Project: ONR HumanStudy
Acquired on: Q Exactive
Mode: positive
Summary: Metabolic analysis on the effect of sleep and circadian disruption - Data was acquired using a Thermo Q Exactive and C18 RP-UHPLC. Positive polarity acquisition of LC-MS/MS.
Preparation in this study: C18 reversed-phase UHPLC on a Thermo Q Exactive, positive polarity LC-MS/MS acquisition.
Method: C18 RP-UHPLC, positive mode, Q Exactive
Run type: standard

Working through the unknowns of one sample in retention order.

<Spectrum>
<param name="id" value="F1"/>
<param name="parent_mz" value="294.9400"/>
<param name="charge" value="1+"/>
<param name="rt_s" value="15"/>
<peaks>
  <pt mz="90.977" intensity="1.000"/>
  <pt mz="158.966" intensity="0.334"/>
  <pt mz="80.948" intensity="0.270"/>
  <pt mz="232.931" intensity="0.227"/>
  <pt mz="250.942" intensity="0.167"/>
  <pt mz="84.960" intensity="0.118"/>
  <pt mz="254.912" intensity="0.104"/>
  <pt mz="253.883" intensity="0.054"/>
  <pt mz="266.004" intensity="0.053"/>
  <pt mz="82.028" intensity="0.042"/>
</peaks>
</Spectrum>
Reads as inorganic or metal-containing ion. (p = 0.80)

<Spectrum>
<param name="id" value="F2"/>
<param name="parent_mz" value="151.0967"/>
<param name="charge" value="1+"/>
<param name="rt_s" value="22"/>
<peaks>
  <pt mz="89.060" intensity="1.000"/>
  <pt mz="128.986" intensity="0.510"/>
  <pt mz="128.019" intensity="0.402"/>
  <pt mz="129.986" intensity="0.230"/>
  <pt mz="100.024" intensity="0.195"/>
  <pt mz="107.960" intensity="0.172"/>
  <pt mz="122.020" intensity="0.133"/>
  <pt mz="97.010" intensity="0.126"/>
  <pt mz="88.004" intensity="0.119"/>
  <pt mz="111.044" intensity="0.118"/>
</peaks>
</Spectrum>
Unassigned.

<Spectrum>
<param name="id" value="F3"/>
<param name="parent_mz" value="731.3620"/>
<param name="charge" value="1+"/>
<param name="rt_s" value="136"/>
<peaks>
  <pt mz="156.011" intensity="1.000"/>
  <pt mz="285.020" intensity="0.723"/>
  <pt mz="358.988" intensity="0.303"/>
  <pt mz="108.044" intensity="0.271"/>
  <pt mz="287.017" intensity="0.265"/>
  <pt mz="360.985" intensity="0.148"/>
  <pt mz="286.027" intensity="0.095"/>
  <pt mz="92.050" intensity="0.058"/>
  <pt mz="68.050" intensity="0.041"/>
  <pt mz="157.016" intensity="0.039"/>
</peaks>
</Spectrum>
Unknown.

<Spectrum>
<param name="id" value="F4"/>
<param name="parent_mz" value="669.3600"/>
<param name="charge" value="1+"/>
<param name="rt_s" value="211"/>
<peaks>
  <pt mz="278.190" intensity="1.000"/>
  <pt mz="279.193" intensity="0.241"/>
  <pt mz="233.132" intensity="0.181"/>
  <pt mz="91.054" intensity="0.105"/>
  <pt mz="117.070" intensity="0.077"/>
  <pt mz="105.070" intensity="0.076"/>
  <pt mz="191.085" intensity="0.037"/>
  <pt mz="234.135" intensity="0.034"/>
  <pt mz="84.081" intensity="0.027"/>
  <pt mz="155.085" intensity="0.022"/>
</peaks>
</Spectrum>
No annotation.

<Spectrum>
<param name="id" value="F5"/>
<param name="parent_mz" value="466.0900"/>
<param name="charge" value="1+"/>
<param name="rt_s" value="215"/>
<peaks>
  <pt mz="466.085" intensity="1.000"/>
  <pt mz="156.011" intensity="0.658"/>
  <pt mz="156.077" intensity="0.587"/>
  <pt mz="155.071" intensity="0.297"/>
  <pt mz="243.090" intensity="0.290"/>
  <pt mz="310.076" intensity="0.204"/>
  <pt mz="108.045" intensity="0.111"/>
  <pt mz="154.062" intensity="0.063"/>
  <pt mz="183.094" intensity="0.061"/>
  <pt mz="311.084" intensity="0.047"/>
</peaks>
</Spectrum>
Not annotated.

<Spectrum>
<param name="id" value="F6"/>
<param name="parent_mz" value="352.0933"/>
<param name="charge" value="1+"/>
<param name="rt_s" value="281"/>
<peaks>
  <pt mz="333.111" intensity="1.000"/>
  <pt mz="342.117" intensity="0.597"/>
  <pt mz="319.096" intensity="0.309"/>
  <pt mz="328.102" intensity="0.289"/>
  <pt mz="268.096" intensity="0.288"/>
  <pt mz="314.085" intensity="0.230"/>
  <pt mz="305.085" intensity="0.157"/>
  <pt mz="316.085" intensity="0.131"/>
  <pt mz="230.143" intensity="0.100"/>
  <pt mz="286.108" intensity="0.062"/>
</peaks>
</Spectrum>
Best ion formula, uncertain: C18H19KNO4+. Another ion of the same compound would help confirm this. Much of the strong signal is not assigned to this ion.

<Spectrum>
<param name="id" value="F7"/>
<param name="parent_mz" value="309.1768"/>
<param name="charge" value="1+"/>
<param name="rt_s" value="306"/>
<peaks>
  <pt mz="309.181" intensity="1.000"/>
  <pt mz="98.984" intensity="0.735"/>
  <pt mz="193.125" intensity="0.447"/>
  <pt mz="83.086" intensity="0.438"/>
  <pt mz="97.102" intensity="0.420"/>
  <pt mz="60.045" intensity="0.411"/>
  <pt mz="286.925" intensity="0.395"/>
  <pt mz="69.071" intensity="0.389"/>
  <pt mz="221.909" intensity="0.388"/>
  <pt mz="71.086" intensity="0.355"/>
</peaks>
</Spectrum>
No annotation.

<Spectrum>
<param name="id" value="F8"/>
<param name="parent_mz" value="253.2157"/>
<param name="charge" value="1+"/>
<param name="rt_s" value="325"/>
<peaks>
  <pt mz="253.216" intensity="1.000" label="C16H29O2+ (precursor)"/>
  <pt mz="57.070" intensity="0.583" label="C4H9+"/>
  <pt mz="69.070" intensity="0.566" label="C5H9+"/>
  <pt mz="81.070" intensity="0.481" label="C6H9+"/>
  <pt mz="95.085" intensity="0.456" label="C7H11+"/>
  <pt mz="85.029" intensity="0.421" label="C4H5O2+"/>
  <pt mz="71.086" intensity="0.415" label="C5H11+"/>
  <pt mz="83.086" intensity="0.411" label="C6H11+"/>
  <pt mz="109.101" intensity="0.370" label="C8H13+"/>
  <pt mz="97.102" intensity="0.361"/>
</peaks>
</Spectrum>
Ion formula C16H29O2+; adduct and structure open. This scan alone may not settle the call. (p = 0.98)

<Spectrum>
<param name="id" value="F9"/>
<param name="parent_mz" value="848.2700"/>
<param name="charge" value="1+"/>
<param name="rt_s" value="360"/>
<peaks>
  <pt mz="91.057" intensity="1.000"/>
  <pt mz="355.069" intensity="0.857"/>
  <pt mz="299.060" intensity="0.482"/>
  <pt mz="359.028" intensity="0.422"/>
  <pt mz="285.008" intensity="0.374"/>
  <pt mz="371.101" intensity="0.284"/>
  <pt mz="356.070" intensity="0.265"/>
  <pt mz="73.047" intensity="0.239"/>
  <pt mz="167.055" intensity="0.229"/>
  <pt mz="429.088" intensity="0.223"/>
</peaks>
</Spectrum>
Reads as siloxane background ion. (p = 0.95)

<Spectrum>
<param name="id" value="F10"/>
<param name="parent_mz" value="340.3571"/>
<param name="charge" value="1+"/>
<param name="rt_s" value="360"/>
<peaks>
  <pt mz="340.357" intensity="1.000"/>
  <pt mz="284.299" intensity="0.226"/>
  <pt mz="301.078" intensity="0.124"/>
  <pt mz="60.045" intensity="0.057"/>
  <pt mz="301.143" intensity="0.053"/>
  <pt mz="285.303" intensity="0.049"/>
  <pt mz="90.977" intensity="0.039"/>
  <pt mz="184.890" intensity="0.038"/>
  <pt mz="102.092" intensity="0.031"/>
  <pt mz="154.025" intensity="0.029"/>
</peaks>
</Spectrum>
Best ion formula, uncertain: C22H46NO+.

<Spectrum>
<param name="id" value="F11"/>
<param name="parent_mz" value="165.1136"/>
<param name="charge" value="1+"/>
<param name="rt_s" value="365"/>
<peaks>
  <pt mz="124.087" intensity="1.000" label="C6H10N3+ (C2H3N lost)"/>
  <pt mz="125.084" intensity="0.284"/>
  <pt mz="165.115" intensity="0.268"/>
  <pt mz="83.060" intensity="0.232" label="C4H7N2+ (C4H6N2 lost)"/>
  <pt mz="148.089" intensity="0.208"/>
  <pt mz="107.061" intensity="0.118"/>
  <pt mz="59.061" intensity="0.093" label="C2H7N2+"/>
  <pt mz="125.072" intensity="0.084"/>
  <pt mz="125.973" intensity="0.075"/>
  <pt mz="149.083" intensity="0.038"/>
</peaks>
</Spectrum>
Ion formula C8H13N4+; adduct and structure open. This scan alone may not settle the call. (p = 0.94)

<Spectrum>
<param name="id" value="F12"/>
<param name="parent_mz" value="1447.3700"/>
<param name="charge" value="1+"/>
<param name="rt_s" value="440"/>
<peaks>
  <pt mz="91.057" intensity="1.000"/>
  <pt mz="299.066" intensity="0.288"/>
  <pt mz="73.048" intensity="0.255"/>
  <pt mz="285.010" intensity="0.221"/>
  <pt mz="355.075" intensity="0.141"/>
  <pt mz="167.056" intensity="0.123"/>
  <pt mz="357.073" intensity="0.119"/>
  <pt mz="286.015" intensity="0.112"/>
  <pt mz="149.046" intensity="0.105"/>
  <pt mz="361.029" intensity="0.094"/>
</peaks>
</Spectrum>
No confident match or formula.
